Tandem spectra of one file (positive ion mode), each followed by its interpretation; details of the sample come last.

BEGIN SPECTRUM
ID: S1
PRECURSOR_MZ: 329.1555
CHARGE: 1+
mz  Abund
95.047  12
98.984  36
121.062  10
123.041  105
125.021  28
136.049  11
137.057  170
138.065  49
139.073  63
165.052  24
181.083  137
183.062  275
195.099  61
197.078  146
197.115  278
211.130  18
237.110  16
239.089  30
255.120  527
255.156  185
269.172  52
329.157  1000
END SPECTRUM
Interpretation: Precursor loses C2H2O3 to 255.156, C5H8O4 to 197.115. Formula candidates: C14H26NaO7+ 0.19. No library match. tR 4.5 min.

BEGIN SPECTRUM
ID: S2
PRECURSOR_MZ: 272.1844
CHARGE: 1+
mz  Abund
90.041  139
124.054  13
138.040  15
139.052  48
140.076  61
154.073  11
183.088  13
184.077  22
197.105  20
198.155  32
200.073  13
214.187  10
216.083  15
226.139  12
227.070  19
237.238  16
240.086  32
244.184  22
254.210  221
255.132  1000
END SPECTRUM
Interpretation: Ion formula probably C14H26NO4+. This scan alone may not settle the call. Some main peaks are unassigned, so the spectrum may be mixed. tR 4.6 min.

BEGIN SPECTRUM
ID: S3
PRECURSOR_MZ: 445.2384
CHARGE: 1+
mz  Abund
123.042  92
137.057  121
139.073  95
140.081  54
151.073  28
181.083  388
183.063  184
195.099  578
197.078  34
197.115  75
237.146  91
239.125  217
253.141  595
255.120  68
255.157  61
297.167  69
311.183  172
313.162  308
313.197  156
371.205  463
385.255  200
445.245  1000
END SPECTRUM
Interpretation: Precursor loses C5H8O4 to 313.197. Formula candidates: C20H38NaO9+ 0.30. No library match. tR 4.6 min.

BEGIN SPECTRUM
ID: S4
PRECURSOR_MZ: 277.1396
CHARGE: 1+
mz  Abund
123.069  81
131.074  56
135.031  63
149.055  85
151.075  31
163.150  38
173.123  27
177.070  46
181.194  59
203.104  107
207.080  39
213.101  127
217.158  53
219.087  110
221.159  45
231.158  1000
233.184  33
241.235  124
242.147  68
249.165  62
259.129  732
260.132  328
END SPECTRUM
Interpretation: Ion formula probably C14H22NaO4+. This scan alone may not settle the call. Some main peaks are unassigned, so the spectrum may be mixed. tR 4.6 min.

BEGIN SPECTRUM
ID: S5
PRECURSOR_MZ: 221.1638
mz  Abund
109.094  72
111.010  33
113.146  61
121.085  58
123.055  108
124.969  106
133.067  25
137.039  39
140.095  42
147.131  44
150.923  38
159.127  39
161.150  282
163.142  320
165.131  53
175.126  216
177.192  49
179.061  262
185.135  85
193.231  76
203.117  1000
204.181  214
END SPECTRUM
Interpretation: Ion formula probably C13H21N2O+. This scan alone may not settle the call. Some main peaks are unassigned, so the spectrum may be mixed. tR 4.7 min.

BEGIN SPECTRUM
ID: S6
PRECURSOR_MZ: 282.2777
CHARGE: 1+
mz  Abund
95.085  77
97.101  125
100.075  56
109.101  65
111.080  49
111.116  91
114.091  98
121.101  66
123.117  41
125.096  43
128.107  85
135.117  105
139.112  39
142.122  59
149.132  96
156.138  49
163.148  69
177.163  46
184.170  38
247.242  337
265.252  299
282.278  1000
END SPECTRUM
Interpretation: A weak lead: FA 18:1 amide, C18H35NO, [M+H]+. Estimated probability 0.61. tR 4.7 min.
Peak assignments: 95.085 C7H11+; 97.101 C7H13+; 100.075 C5H10NO+; 109.101 C8H13+; 111.080 C7H11O+; 111.116 C8H15+; 114.091 C6H12NO+; 121.101 C9H13+; 123.117 C9H15+; 125.096 C8H13O+; 128.107 C7H14NO+; 135.117 C10H15+; 139.112 C9H15O+; 142.122 C8H16NO+; 149.132 C11H17+; 156.138 C9H18NO+; 184.170 C11H22NO+ (C7H14 lost); 247.242 C18H31+ (H2O + NH3 lost); 265.252 C18H33O+ (NH3 lost); 282.278 C18H36NO+ precursor

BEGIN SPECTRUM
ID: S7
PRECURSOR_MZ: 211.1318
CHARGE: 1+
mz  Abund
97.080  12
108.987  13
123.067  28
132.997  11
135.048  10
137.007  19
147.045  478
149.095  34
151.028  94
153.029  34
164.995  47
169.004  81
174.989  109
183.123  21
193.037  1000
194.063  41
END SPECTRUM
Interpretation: The ion is C12H19O3+. This scan alone may not settle the call. Some main peaks are unassigned, so the spectrum may be mixed. tR 4.7 min.

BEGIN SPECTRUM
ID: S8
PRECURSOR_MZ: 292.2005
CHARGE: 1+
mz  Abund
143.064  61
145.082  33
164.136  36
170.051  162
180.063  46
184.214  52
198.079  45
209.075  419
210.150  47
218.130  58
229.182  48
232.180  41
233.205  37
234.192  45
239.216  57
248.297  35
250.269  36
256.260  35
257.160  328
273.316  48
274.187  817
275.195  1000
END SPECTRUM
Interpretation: Ion formula probably C16H26N3O2+. Some main peaks are unassigned, so the spectrum may be mixed. tR 4.8 min.

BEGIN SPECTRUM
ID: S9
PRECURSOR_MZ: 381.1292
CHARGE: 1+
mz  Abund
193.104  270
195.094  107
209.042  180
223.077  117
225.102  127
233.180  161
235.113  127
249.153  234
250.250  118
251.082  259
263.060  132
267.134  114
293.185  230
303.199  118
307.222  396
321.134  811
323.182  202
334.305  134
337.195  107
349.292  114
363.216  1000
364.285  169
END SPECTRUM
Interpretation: Ion formula probably C20H22NaO6+. tR 4.8 min.

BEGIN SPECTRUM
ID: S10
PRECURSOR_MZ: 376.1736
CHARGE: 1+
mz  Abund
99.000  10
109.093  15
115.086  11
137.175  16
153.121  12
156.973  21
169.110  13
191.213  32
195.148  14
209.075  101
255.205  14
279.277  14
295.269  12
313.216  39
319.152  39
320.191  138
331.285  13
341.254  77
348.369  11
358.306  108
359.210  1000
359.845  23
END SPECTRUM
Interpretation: Ion formula probably C20H26NO6+. This scan alone may not settle the call. Some main peaks are unassigned, so the spectrum may be mixed. tR 4.8 min.

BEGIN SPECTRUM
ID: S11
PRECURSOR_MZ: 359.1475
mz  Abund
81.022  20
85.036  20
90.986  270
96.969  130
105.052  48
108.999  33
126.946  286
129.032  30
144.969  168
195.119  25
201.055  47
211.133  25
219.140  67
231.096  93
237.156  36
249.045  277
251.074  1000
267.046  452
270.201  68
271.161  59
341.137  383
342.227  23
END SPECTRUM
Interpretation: The ion is C20H23O6+. This scan alone may not settle the call. Some main peaks are unassigned, so the spectrum may be mixed. tR 4.9 min.

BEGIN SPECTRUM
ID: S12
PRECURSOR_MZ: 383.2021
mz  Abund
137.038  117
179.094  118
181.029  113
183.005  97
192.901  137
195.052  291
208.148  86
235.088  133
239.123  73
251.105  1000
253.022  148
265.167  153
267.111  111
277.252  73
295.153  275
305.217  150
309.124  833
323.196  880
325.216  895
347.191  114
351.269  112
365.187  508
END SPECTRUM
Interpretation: Ion formula probably C18H32NaO7+. This scan alone may not settle the call. Some main peaks are unassigned, so the spectrum may be mixed. tR 5.2 min.

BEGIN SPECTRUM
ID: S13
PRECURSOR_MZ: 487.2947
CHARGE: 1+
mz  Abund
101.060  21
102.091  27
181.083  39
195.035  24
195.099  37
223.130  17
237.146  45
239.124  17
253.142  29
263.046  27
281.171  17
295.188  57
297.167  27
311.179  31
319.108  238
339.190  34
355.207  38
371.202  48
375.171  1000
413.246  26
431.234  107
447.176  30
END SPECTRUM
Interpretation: C29H44O4P+; most likely C29H43O4P as [M+H]+. No structure assigned. Class: Organic phosphoric acids and derivatives. This scan alone may not settle the call. Estimated probability 0.88. tR 5.3 min.
Peak assignments: 319.108 C17H20O4P+; 375.171 C21H28O4P+; 431.234 C25H36O4P+ (C4H8 lost)
Possible structures for C29H43O4P [M+H]+ (probability): 43% CC(C)(C)c1cc2c(c(C(C)(C)C)c1)OP(=O)(O)Oc1c(cc(C(C)(C)C)cc1C(C)(C)C)C2; 3% CC(C)(C)c1ccc2c(C(C)(C)C)c1Cc1c(C(C)(C)C)ccc(c1C(C)(C)C)OP(=O)(O)O2; 3% COP1(=O)Oc2c(cc(C(C)(C)C)cc2C(C)(C)C)-c2cc(C(C)(C)C)cc(C(C)(C)C)c2O1; 3% CC(C)(C)c1cc2c(c(C(C)(C)C)c1)Cc1c(cc(C(C)(C)C)cc1C(C)(C)C)OP(=O)(O)O2; 48% other

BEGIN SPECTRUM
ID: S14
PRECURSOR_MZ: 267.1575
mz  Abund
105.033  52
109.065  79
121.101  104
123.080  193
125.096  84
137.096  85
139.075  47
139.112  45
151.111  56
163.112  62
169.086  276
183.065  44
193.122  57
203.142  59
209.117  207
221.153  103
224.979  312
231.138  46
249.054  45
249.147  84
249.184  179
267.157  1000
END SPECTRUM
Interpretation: Precursor loses 2 H2O to 231.138, CH2O2 to 221.153, CH2O2 + H2O to 203.142, C6H10O4 to 121.101. Small ions: 163.112 C11H15O+, 151.111 C10H15O+, 139.112 C9H15O+, 137.096 C9H13O+, 125.096 C8H13O+, 123.080 C8H11O+, 121.101 C9H13+, 109.065 C7H9O+. Formula: undetermined. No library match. tR 5.5 min.

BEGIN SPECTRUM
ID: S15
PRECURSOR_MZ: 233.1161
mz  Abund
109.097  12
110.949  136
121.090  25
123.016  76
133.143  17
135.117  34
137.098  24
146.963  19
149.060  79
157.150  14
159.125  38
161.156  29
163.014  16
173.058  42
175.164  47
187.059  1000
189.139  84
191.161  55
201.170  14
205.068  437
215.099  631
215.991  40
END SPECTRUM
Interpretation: The ion is C14H17O3+. This scan alone may not settle the call. Some main peaks are unassigned, so the spectrum may be mixed. tR 5.5 min.

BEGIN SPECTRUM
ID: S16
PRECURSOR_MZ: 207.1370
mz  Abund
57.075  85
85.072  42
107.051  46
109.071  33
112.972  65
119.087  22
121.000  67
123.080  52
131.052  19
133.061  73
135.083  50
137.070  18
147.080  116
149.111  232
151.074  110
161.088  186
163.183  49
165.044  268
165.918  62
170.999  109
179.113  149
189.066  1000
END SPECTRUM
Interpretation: The ion is C13H19O2+. This scan alone may not settle the call. Some main peaks are unassigned, so the spectrum may be mixed. tR 5.6 min.

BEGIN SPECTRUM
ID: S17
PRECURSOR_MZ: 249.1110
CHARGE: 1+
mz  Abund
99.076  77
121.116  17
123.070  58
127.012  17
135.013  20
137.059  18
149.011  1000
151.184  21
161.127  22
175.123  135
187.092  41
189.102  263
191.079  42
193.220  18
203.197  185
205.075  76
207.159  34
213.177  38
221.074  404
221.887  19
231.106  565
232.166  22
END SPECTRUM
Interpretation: The ion is C14H17O4+. This scan alone may not settle the call. Some main peaks are unassigned, so the spectrum may be mixed. tR 5.6 min.

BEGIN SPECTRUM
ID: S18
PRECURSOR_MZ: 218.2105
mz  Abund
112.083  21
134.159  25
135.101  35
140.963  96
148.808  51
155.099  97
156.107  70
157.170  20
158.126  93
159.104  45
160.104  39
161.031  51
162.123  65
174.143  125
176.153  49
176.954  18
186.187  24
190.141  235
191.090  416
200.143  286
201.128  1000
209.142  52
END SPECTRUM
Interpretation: Ion formula probably C12H28NO2+. Some main peaks are unassigned, so the spectrum may be mixed. tR 5.7 min.

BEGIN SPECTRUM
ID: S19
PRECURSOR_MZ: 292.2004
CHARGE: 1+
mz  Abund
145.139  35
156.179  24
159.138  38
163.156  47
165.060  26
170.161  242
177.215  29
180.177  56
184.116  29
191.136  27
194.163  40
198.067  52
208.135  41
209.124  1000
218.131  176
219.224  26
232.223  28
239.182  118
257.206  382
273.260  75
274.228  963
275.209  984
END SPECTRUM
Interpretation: Ion formula probably C16H26N3O2+. This scan alone may not settle the call. Some main peaks are unassigned, so the spectrum may be mixed. tR 5.7 min.

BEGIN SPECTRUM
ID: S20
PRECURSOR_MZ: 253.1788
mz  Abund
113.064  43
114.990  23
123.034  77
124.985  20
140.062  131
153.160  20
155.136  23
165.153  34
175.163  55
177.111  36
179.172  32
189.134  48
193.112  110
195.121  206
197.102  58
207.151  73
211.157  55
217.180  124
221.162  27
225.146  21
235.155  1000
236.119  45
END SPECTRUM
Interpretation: The ion is C15H25O3+. This scan alone may not settle the call. Some main peaks are unassigned, so the spectrum may be mixed. tR 5.7 min.

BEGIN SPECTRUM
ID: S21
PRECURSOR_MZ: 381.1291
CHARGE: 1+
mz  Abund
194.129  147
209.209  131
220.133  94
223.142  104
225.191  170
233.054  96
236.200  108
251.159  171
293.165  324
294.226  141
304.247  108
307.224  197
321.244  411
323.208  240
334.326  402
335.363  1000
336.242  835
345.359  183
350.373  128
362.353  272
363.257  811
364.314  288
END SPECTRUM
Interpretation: Ion formula probably C20H22NaO6+. tR 5.8 min.

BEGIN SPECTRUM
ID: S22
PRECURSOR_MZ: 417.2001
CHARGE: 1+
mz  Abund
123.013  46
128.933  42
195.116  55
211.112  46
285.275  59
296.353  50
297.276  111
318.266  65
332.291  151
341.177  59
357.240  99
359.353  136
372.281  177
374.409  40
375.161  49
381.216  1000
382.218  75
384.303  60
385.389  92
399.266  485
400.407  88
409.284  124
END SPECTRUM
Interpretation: Ion formula probably C22H29N2O6+. Another ion of the same compound would help confirm this. Some main peaks are unassigned, so the spectrum may be mixed. tR 5.9 min.

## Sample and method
Sample origin: Homo sapiens
Mass spectrometer: LTQ Orbitrap Velos
Material: Calu-3 2B4 cells
Treatment: MERS-CoV delta35 mutant infection
Time: 7 hours
Method: lipidomics, positive mode
Dataset: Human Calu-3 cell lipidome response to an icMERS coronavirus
